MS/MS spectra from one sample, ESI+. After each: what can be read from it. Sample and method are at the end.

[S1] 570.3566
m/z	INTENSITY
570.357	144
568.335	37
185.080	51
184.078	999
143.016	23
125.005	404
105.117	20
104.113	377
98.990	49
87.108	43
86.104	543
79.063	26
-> Ion C30H53NO7P+, likely [M+H]+ of C30H52NO7P; structure open. Much of the strong signal is not assigned to this ion. Retention 3.6 min.

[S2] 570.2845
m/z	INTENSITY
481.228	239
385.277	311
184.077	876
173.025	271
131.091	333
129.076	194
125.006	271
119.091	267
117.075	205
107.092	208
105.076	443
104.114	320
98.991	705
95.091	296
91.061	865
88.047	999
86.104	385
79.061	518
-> Ion formula probably C28H45NO9P+. The call may need more than this one scan. Much of the strong signal is not assigned to this ion. Retention 3.8 min.

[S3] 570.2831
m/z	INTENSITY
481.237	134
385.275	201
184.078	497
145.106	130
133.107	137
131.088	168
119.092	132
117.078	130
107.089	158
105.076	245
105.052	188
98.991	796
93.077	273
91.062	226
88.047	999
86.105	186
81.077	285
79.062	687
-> Fragments: 481.237 C25H38O7P+, 184.078 C12H10NO+. Ion formula probably C28H45NO9P+. Much of the strong signal is not assigned to this ion. Retention 4.0 min.

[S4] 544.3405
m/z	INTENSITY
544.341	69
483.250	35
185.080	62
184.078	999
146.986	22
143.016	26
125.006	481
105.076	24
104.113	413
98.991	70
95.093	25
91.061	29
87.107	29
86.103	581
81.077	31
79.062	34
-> A weak lead: LPC 20:4, C28H50NO7P, [M+H]+. Much of the strong signal is not assigned to this ion. Retention 3.5 min.

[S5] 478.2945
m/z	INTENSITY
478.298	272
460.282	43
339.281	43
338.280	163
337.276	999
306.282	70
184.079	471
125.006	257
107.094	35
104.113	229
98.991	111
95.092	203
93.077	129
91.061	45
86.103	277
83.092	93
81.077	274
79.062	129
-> Mass differences fit C2H8NO4P to 337.276. Assigned ions: 460.282 C23H43NO6P+, 337.276 C21H37O3+, 306.282 C20H36NO+. Ion formula probably C23H45NO7P+. Retention 3.4 min.

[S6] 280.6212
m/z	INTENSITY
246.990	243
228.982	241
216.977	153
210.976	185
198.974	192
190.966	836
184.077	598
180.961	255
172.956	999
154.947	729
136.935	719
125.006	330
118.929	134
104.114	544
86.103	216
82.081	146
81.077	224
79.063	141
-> Likely inorganic or metal-containing ion. Retention 3.7 min.

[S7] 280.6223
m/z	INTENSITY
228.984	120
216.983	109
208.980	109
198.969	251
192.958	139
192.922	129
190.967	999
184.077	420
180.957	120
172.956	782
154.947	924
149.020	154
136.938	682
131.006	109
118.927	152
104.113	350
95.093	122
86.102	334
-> Likely inorganic or metal-containing ion. Retention 3.7 min.

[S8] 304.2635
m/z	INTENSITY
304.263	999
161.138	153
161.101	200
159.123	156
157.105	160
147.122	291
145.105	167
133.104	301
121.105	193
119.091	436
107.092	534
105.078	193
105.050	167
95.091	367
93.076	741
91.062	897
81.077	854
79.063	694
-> Ion formula probably C20H34NO+. A better scan would help confirm this. Much of the strong signal is not assigned to this ion. Retention 4.1 min.

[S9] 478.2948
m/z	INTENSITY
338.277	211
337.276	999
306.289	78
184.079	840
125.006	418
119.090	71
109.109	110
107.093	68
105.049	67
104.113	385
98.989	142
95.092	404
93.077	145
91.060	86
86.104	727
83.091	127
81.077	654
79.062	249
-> Mass differences fit C2H8NO4P to 337.276. Ion formula probably C23H45NO7P+. Much of the strong signal is not assigned to this ion. Retention 3.4 min.

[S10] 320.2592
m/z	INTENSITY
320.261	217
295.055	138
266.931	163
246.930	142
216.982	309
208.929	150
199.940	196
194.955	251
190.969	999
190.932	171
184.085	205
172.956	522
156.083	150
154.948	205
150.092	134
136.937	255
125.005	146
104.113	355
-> Ion formula probably C20H34NO2+. A better scan would help confirm this. Much of the strong signal is not assigned to this ion. Retention 3.7 min.

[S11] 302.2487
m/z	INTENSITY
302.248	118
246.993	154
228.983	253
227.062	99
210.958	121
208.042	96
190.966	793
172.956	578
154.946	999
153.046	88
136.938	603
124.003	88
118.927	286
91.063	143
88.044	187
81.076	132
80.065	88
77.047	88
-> Ion formula probably C20H32NO+. A better scan would help confirm this. Much of the strong signal is not assigned to this ion. Retention 4.0 min.

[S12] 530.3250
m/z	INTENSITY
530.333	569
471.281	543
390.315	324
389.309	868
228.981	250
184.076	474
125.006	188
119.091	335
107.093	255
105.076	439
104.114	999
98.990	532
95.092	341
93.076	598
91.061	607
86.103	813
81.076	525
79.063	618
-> Mass differences fit C2H8NO4P to 389.309. Retention 3.6 min.

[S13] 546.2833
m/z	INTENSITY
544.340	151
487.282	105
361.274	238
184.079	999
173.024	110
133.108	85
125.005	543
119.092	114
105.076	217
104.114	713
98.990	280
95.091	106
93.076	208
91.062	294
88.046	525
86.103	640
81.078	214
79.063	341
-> Ion formula probably C26H45NO9P+. A better scan would help confirm this. Much of the strong signal is not assigned to this ion. Retention 3.8 min.

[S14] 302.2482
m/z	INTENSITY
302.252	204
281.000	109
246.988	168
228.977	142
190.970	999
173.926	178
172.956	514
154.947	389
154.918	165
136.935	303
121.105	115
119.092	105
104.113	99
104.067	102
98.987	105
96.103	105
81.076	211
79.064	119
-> Ion formula probably C20H32NO+. A better scan would help confirm this. Much of the strong signal is not assigned to this ion. Retention 4.0 min.

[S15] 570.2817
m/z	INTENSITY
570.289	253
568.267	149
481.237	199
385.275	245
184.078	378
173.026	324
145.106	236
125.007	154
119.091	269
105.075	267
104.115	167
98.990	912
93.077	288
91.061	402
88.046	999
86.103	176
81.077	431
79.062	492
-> Fragment formulas: 481.237 C25H38O7P+, 184.078 C12H10NO+. Ion formula probably C28H45NO9P+. Retention 3.9 min.

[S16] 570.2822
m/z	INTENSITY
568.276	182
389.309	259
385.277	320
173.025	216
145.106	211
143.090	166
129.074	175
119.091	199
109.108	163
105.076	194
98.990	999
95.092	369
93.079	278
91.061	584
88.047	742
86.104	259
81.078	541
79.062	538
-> Ion formula probably C28H45NO9P+. The call may need more than this one scan. Much of the strong signal is not assigned to this ion. Retention 4.2 min.

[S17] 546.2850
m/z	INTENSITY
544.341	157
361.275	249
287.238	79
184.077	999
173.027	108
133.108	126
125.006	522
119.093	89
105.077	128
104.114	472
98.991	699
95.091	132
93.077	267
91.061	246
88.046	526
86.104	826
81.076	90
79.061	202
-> Ion formula probably C26H45NO9P+. The call may need more than this one scan. Much of the strong signal is not assigned to this ion. Retention 3.8 min.

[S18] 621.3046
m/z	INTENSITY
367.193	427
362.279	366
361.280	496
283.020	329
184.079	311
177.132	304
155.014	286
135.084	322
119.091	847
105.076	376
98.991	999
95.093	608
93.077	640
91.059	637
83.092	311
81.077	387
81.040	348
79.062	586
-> Ion formula probably C29H50O12P+. A better scan would help confirm this. Much of the strong signal is not assigned to this ion. Retention 4.1 min.

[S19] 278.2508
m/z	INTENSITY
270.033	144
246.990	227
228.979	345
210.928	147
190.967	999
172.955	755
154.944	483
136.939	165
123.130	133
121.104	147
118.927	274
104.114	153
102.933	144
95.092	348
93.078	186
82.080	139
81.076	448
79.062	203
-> Not annotated. Retention 3.9 min.

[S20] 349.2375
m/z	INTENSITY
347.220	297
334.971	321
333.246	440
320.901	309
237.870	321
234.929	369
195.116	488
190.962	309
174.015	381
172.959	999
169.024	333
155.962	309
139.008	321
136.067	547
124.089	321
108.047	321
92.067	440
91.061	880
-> Unassigned. Retention 3.7 min.

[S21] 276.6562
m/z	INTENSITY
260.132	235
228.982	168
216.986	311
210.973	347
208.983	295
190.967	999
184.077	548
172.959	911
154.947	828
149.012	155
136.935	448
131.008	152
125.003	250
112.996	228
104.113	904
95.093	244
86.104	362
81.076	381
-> Likely inorganic or metal-containing ion. Retention 3.5 min.

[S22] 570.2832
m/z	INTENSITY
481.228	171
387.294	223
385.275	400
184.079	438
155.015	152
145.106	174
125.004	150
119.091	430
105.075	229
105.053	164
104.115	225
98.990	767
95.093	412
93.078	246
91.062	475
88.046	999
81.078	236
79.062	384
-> Ion formula probably C28H45NO9P+. The call may need more than this one scan. Much of the strong signal is not assigned to this ion. Retention 4.1 min.

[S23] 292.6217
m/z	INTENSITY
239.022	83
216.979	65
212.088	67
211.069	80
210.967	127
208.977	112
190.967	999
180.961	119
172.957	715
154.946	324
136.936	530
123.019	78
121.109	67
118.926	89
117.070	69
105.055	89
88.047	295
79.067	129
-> Unknown. Retention 3.8 min.

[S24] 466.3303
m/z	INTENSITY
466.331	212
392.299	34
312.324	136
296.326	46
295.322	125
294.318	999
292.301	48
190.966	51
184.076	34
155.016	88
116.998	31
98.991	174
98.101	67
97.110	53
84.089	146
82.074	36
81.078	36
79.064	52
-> Peaks explained: 294.318 C20H40N+, 292.301 C20H38N+. Ion C23H49NO6P+, likely [M+H]+ of C23H48NO6P; structure open. Likely class: Glycerophospholipids. Retention 3.8 min.

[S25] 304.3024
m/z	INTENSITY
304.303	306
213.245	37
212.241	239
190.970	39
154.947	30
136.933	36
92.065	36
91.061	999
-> Ion formula probably C21H38N+. A better scan would help confirm this. Much of the strong signal is not assigned to this ion. Retention 3.3 min.

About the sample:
Instrument: impact
Run type: pooled QC
Method: aqueous extract, LC-MS positive
Title: Leishmania major ear infection Apr 2017
Keywords: cutaneous leishmaniasis, ear
